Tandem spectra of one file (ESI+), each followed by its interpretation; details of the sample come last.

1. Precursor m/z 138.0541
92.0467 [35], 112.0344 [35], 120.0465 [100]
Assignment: Best ion formula, uncertain: C7H8NO2+. Retention time: 13.3 min.

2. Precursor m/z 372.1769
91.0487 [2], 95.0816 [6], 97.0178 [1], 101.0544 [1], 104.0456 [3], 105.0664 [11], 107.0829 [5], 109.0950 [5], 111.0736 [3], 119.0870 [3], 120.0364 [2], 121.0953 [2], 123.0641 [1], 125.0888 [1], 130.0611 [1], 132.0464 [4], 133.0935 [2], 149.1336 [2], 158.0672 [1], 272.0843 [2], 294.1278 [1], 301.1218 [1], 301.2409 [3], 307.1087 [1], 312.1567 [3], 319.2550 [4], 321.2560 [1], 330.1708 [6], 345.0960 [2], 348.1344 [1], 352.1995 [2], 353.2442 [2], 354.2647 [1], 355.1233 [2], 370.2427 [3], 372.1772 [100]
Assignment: Mass differences fit C2H4O2 to 312.1567, C6H6 to 294.1278. By mass alone: 149.1336 C11H17+. No formula scored well. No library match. Retention time: 13.1 min.

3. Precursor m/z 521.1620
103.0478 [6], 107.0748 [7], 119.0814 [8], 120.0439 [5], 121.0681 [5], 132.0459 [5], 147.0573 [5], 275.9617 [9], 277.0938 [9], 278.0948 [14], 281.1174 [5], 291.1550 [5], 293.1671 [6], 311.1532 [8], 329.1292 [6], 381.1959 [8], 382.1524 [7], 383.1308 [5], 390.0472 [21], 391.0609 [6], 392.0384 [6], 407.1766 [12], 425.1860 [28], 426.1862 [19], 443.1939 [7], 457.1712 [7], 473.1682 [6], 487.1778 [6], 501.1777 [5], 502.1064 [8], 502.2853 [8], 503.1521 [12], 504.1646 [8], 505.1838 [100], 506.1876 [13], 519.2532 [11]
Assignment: Mass differences fit H2O to 503.1521. By mass alone: 103.0478 C3H7N2O2+. No formula scored well. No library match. Retention time: 13.5 min.

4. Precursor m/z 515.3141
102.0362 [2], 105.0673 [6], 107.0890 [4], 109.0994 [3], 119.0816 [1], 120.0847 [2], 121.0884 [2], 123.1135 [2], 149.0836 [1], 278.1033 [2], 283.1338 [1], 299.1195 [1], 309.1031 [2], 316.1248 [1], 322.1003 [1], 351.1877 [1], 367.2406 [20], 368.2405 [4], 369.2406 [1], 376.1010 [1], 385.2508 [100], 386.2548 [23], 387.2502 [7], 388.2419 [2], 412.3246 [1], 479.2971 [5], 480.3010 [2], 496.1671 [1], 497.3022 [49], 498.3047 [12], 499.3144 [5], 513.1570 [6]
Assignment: Mass differences fit H2O to 497.3022. Ranked ion formulas (unconfirmed): C29H43N2O6+ 0.55; C26H47N2O6S+ 0.27. If C29H43N2O6+: fragments: 497.3022 C29H41N2O5+, 105.0673 C3H9N2O2+. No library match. Retention time: 13.2 min.

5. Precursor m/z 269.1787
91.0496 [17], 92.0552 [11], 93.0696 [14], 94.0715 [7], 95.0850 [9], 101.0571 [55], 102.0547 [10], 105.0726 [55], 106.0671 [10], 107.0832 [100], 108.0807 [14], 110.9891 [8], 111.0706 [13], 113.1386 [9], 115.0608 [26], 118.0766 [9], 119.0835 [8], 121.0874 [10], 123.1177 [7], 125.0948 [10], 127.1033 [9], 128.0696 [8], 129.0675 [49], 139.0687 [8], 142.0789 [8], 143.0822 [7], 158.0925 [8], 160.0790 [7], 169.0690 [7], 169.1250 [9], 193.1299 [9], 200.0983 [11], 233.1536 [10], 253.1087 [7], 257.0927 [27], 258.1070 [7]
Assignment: By mass alone: 123.1177 C9H15+. No formula scored well. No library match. Retention time: 13.1 min.

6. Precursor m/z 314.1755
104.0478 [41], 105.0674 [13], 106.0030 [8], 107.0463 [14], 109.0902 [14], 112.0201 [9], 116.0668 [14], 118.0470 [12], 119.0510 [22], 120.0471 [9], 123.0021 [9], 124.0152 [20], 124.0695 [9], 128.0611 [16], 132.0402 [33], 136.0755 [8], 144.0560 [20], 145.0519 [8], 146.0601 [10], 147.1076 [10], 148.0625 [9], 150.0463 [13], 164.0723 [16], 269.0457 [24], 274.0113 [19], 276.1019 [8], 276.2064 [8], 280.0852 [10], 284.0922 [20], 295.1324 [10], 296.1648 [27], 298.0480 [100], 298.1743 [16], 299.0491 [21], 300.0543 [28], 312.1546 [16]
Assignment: Best ion formula, uncertain: C19H24NO3+. Retention time: 13.0 min.

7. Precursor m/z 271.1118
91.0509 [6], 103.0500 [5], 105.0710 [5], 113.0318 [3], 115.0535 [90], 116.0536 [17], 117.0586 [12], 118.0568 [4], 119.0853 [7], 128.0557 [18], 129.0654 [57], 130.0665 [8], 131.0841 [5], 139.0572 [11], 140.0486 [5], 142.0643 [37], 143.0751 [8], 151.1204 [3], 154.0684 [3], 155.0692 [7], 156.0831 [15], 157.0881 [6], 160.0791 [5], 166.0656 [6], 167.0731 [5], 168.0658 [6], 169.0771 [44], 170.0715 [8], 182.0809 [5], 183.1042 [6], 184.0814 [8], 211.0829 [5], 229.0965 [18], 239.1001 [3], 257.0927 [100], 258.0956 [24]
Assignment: Ranked ion formulas (unconfirmed): C12H19N2O3S+ 0.46. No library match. Retention time: 13.0 min.

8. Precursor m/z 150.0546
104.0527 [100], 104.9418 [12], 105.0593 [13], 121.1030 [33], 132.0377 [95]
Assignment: Best ion formula, uncertain: C8H8NO2+. Much of the strong signal is not assigned to this ion. Retention time: 13.6 min.

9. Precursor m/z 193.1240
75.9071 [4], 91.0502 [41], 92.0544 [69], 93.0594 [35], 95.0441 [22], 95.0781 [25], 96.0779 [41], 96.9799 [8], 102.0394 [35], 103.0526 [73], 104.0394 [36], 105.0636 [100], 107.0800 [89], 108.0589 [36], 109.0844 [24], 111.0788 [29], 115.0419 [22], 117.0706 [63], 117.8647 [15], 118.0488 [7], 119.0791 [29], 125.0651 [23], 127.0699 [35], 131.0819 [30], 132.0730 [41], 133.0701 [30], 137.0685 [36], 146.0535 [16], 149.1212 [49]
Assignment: No formula scored well. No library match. Retention time: 13.2 min.

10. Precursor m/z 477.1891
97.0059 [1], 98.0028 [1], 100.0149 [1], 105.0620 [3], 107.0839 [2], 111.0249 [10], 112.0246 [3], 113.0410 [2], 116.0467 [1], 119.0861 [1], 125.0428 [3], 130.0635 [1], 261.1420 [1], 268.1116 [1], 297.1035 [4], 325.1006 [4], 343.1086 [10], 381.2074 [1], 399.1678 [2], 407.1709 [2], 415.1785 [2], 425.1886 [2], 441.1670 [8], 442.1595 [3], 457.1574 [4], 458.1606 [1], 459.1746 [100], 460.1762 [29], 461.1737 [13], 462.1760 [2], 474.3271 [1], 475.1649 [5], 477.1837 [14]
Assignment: Mass differences fit H2O to 459.1746. Ranked ion formulas (unconfirmed): C20H33N2O9S+ 0.19. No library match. Retention time: 13.6 min.

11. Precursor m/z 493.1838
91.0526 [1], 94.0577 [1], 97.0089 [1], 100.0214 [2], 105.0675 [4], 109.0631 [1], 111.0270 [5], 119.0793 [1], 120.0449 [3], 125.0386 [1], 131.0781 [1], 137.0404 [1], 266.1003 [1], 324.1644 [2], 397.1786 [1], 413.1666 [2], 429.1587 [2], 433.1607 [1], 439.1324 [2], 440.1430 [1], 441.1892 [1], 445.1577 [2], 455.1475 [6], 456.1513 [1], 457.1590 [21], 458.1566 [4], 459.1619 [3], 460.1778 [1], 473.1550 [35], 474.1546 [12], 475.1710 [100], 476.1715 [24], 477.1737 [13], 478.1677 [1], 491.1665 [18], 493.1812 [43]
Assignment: Mass differences fit H2O to 475.1710, 2 H2O to 457.1590. Ranked ion formulas (unconfirmed): C23H29N2O10+ 0.23. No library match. Retention time: 13.2 min.

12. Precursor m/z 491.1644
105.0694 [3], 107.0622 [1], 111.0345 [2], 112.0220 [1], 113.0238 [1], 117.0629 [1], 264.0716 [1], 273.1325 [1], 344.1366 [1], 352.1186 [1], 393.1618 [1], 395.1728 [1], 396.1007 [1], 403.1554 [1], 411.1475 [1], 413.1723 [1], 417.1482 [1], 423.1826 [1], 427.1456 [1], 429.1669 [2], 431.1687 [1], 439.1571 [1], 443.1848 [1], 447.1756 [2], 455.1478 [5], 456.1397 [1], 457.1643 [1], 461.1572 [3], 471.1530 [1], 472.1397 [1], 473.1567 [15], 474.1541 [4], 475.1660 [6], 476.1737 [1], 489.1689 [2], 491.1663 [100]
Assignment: Mass differences fit CO2 to 447.1756. By mass alone: 113.0238 C5H5O3+. No formula scored well. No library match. Retention time: 12.9 min.

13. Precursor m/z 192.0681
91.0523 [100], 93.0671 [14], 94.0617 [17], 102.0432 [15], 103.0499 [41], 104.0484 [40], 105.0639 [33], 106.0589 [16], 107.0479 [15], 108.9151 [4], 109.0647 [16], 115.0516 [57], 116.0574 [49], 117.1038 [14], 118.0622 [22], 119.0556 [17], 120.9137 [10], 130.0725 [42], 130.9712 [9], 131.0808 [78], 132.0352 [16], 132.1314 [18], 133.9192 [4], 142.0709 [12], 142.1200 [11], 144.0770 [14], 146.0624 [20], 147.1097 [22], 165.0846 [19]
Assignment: Best ion formula, uncertain: C10H10NO3+. The call may need more than this one scan. Much of the strong signal is not assigned to this ion. Retention time: 13.2 min.

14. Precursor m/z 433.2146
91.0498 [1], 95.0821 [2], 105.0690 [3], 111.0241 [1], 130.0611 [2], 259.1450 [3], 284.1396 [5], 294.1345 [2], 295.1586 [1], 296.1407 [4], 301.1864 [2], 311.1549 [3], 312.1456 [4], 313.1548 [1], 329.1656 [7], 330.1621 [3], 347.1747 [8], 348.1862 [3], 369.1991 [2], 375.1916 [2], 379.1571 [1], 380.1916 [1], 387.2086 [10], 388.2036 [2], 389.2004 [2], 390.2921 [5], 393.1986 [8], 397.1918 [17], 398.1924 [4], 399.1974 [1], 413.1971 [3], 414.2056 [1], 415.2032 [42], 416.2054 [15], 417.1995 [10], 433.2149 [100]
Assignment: Mass differences fit H2O to 415.2032, 2 H2O to 397.1918, CH2O2 to 387.2086. No formula scored well. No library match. Retention time: 12.9 min.

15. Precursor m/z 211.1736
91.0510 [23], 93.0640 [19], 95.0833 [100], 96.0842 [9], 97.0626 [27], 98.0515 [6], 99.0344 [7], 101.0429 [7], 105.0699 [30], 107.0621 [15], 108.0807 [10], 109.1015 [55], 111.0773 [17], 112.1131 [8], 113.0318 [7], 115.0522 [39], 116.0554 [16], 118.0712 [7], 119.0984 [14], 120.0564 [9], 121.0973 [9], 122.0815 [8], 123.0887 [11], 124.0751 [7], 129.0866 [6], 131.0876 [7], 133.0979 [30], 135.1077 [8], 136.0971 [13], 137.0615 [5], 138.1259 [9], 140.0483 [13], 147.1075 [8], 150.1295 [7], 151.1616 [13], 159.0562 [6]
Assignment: No formula scored well. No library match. Retention time: 13.5 min.

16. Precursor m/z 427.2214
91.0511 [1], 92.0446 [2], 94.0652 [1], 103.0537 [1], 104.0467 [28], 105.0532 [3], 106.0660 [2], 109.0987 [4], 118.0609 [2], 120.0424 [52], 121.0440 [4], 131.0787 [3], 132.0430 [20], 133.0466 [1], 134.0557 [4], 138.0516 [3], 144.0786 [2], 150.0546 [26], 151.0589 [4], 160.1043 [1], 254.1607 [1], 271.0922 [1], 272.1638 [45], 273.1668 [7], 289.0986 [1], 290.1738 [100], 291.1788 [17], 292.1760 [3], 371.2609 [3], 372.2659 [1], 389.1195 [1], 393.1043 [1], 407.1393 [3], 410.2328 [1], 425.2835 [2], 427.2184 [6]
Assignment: Ranked ion formulas (unconfirmed): C24H31N2O5+ 0.25. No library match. Retention time: 13.4 min.

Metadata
Sample origin: Streptomyces
Acquired on: micrOTOF-Q II
Run details: insecticidal activity class: C; extract: ethyl acetate; material: bacterial culture extract; medium: A1 liquid medium; method: C18 reverse phase, ESI positive, micrOTOF-Q II; setting: deep sea
Title: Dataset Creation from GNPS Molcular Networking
